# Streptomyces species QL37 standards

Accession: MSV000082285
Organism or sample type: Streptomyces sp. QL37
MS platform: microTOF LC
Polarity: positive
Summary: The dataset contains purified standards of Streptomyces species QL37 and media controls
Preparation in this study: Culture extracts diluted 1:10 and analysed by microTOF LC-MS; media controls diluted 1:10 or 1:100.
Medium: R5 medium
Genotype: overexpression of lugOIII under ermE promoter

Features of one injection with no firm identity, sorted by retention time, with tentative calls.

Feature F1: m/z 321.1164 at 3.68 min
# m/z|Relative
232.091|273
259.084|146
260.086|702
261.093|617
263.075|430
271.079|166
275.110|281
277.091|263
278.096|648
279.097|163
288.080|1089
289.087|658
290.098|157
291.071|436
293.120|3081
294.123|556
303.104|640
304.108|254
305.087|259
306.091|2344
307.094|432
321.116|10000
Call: Mass differences fit H2O to 303.104, CO to 293.120, CH4O to 289.087, C2H4O2 to 261.093. Candidate ion formulas, none certain: C17H21O4S+ 0.62; C11H22NaO9+ 0.37. If C17H21O4S+: fragments: 305.087 C16H17O4S+, 303.104 C17H19O3S+, 293.120 C16H21O3S+, 291.071 C15H15O4S+, 289.087 C16H17O3S+, 277.091 C15H17O3S+, 275.110 C16H19O2S+, 271.079 C16H15O2S+, 263.075 C14H15O3S+, 261.093 C15H17O2S+. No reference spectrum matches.

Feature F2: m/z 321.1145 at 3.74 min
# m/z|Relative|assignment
232.086|1355|
259.078|1366|
260.084|2302|
261.091|1647|C18H13O2+ loss of C2H4O2
263.080|969|
271.074|1129|C19H11O2+ loss of CH6O2
273.087|1437|
275.105|1504|C19H15O2+ loss of CH2O2
278.089|1812|
279.103|1223|C18H15O3+ loss of C2H2O
287.071|1057|C19H11O3+ loss of CH6O
288.077|2930|
289.083|2120|C19H13O3+ loss of CH4O
290.113|1377|
291.100|3035|C19H15O3+ loss of CH2O
293.118|3931|C19H17O3+ loss of CO
303.102|4736|C20H15O3+ loss of H2O
304.097|1575|
305.101|980|
306.089|3210|
319.103|958|
321.114|10000|C20H17O4+ (precursor)
Call: C20H17O4+; most likely C20H16O4 as [M+H]+. No structure assigned. (p = 0.77)

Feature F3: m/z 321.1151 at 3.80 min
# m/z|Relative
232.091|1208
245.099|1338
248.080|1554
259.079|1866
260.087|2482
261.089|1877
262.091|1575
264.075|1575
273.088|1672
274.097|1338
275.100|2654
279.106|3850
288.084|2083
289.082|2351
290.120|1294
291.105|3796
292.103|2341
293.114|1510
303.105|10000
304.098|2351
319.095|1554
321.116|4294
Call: Best ion formula, uncertain: C20H17O4+. This scan alone may not settle the call.

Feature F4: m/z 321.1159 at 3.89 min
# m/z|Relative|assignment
232.090|679|
233.092|287|
235.078|292|
247.099|285|
260.083|975|
261.090|568|C18H13O2+ loss of C2H4O2
262.099|301|
263.079|258|
264.079|952|
275.107|2275|C19H15O2+ loss of CH2O2
276.110|574|
278.095|416|
279.103|10000|C18H15O3+ loss of C2H2O
280.107|1908|
288.077|383|
289.085|392|
290.098|409|
293.118|470|C19H17O3+ loss of CO
303.104|2991|C20H15O3+ loss of H2O
304.105|818|
306.089|926|
321.114|840|C20H17O4+ (precursor)
Call: Best ion formula, uncertain: C20H17O4+. (p = 0.77)

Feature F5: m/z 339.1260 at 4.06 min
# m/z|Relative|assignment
239.072|2159|C15H11O3+
240.080|1604|
251.104|2791|C17H15O2+ loss of C3H4O3
261.094|2474|C18H13O2+ loss of C2H6O3
262.099|1692|
264.086|3523|
278.095|3965|
279.105|5112|C18H15O3+ loss of C2H4O2
290.092|1439|
291.089|1313|
293.119|10000|C19H17O3+ loss of CH2O2
294.125|2739|
295.099|1755|C18H15O4+ loss of C2H4O
296.106|3813|
297.114|3762|C18H17O4+ loss of C2H2O
303.103|3914|C20H15O3+ loss of 2 H2O
304.105|2134|
306.088|1338|
319.098|4773|
320.102|1692|
321.110|3865|C20H17O4+ loss of H2O
339.122|2299|C20H19O5+ (precursor)
Call: C20H19O5+; most likely C20H18O5 as [M+H]+. No structure assigned. This scan alone may not settle the call. (p = 0.87).
Possible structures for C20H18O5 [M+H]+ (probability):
- COc1cccc2c1C1Oc3ccc4c(c3C2O1)C(=O)CC(C)(O)C4 16%
- 12-deoxo-12-hydroxy-8-O-methyltetrangomycin, COc1cccc2c1C(=O)c1ccc3c(c1C2O)C(=O)CC(C)(O)C3 3%
- Angucyclinone C, COc1cccc2c1COc1ccc3c(c1C2=O)C(=O)CC(C)(O)C3 3%
- not listed 78%

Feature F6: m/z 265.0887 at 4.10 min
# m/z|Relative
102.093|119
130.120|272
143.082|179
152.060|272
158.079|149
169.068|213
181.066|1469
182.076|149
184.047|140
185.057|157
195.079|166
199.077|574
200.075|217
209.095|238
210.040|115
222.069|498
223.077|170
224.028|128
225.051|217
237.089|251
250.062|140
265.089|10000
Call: Reads as calcium adduct ion (CaC11H17N2O3+). (p = 0.69)

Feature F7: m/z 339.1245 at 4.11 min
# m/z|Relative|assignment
237.088|1231|
240.077|2369|
251.108|2091|C17H15O2+ loss of C3H4O3
261.088|2822|
263.072|1801|C17H11O3+ loss of C3H8O2
264.082|2451|
275.108|1312|C19H15O2+ loss of CH2O2 + H2O
278.098|3264|
279.103|7817|C18H15O3+ loss of C2H4O2
281.086|1440|
290.094|1312|
291.106|1661|
292.095|1382|
293.119|10000|C19H17O3+ loss of CH2O2
294.119|1626|
296.106|4309|
297.117|3706|
303.104|2742|C20H15O3+ loss of 2 H2O
304.105|1626|
306.090|2532|
319.098|2021|
321.109|3555|C20H17O4+ loss of H2O
Call: C20H19O5+; most likely C20H18O5 as [M+H]+. No structure assigned. (p = 0.78)

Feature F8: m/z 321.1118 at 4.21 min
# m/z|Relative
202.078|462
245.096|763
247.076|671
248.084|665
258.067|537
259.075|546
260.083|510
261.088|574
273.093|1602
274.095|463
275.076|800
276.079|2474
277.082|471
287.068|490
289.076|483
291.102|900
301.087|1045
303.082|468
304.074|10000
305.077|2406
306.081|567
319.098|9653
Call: C20H17O4+; most likely C20H16O4 as [M+H]+. No structure assigned.

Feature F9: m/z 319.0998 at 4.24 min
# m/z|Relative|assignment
202.077|420|
245.098|547|C18H13O+ loss of C2H2O3
247.079|480|
248.084|432|
258.071|345|
261.091|534|C18H13O2+ loss of C2H2O2
272.085|443|
273.092|1956|C19H13O2+ loss of CH2O2
274.092|549|
275.086|616|
276.080|1401|
277.083|406|
289.083|378|C19H13O3+ loss of CH2O
291.104|880|C19H15O3+ loss of CO
301.090|1182|
302.093|464|
303.085|356|
304.075|8481|
305.079|1582|
316.101|1020|
317.105|448|
319.098|10000|C20H15O4+ (precursor)
Call: C20H15O4+; most likely C20H14O4 as [M+H]+. No structure assigned. (p = 0.80)

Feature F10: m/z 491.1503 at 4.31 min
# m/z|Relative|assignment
121.063|1155|
173.060|589|C11H9O2+
279.103|634|C18H15O3+
317.084|2012|C20H13O4+
318.085|645|
319.098|1694|C20H15O4+
431.131|778|C29H19O4+ loss of C2H4O2
445.146|1182|C30H21O4+ loss of CH2O2
448.130|1031|
449.139|1886|C29H21O5+ loss of C2H2O
450.143|579|
455.126|504|C31H19O4+ loss of 2 H2O
458.116|1072|
459.118|548|C30H19O5+ loss of CH4O
463.153|4878|C30H23O5+ loss of CO
464.158|1370|
473.137|3032|C31H21O5+ loss of H2O
474.140|1213|
476.128|4614|
477.129|1709|
489.345|659|
491.151|10000|C31H23O6+ (precursor)
Call: C31H23O6+; most likely C31H22O6 as [M+H]+. No structure assigned. (p = 0.82)

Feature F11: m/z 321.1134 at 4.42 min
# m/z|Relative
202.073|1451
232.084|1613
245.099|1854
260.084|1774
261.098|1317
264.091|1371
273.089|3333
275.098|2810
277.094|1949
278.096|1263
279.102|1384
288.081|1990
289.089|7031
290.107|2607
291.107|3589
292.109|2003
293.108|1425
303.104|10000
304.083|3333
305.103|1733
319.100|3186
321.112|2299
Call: Best ion formula, uncertain: C20H17O4+. This scan alone may not settle the call.

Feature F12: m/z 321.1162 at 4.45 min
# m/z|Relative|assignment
232.088|2054|
245.094|2190|C18H13O+ loss of C2H4O3
257.089|1072|
260.081|1885|
261.088|1523|C18H13O2+ loss of C2H4O2
271.086|937|
273.090|1941|C19H13O2+ loss of CH4O2
274.094|2043|
275.107|2054|C19H15O2+ loss of CH2O2
276.087|1366|
278.094|1185|
279.106|1749|
288.078|1456|
289.086|10000|C19H13O3+ loss of CH4O
290.100|3872|
291.106|2089|
301.083|948|
302.085|1196|
303.103|7212|C20H15O3+ loss of H2O
304.087|2935|
305.100|1422|
319.095|3511|
Call: Best ion formula, uncertain: C20H17O4+. (p = 0.57)

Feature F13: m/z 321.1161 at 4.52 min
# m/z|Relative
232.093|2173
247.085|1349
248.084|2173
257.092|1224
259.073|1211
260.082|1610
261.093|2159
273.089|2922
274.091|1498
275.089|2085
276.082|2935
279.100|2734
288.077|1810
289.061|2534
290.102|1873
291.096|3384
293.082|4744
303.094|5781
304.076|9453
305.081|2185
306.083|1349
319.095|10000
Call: Best ion formula, uncertain: C20H17O4+. This scan alone may not settle the call.

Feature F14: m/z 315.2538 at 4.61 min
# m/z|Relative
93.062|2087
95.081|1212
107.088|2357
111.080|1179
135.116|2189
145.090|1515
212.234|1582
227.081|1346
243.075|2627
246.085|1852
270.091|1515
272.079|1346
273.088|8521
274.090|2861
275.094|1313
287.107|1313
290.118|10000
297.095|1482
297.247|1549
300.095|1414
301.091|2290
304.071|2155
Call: Best ion formula, uncertain: C18H35O4+. This scan alone may not settle the call. Much of the strong signal is not assigned to this ion.

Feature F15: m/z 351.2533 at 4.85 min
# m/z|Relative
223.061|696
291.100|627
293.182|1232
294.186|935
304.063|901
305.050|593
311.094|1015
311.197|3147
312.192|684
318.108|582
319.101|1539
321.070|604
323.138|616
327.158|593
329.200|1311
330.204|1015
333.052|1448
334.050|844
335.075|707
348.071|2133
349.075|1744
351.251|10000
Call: Composition C19H36NaO4+; not identified further. Another ion of the same compound would help confirm this. Much of the strong signal is not assigned to this ion.
